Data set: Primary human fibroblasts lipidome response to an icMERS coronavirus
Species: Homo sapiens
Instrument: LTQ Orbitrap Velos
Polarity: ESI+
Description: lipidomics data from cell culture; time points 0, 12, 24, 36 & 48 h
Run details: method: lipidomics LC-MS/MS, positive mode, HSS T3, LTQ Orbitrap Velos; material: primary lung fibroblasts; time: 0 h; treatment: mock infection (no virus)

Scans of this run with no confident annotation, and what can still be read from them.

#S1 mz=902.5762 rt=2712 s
**very strong (> 50 %)** 469.4785 [C34H61+] 470.4377 [C32H56NO+]
**strong (15–50 %)** 455.4391 456.5044 577.8223 635.5233 [C39H71O6+] 642.5398 717.8065 782.7853 884.8116
Interpretation: Tentative composition C47H85NO13P+. Another ion of the same compound would help confirm this. (p = 0.62)

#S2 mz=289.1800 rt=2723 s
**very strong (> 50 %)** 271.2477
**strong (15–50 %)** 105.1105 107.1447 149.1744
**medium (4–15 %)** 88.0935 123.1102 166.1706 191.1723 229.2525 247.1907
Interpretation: Tentative composition C18H25O3+. Another ion of the same compound would help confirm this. Much of the strong signal is not assigned to this ion.

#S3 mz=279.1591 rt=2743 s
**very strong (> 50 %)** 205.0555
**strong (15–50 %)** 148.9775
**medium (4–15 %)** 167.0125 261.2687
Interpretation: Composition C16H23O4+; not identified further. A better scan would help confirm this. Much of the strong signal is not assigned to this ion.

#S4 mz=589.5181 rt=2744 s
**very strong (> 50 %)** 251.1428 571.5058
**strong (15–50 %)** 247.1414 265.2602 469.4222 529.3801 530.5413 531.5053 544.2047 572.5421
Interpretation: Tentative composition C38H69O4+.

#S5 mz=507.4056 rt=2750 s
**very strong (> 50 %)** 489.3938 [C31H53O4+]
**strong (15–50 %)** 447.4715
**medium (4–15 %)** 225.0626 363.3407 365.3389 448.3650 449.4039 461.5304 462.4892 490.4977
Interpretation: Tentative composition C31H55O5+. (p = 0.59)

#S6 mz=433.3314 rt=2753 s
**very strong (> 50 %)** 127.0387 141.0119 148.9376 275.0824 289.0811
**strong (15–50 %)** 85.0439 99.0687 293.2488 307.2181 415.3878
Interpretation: Composition C27H45O4+; not identified further. A better scan would help confirm this. Much of the strong signal is not assigned to this ion.

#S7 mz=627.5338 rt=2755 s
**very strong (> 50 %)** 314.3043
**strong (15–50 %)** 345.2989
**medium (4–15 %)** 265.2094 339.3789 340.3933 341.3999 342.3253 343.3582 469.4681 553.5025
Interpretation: Tentative composition C41H71O4+. A better scan would help confirm this. Much of the strong signal is not assigned to this ion.

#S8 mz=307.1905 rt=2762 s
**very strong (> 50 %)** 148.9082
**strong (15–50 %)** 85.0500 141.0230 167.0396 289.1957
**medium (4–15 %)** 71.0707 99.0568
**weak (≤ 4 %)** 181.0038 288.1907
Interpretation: Composition C18H27O4+; not identified further. A better scan would help confirm this. Much of the strong signal is not assigned to this ion.
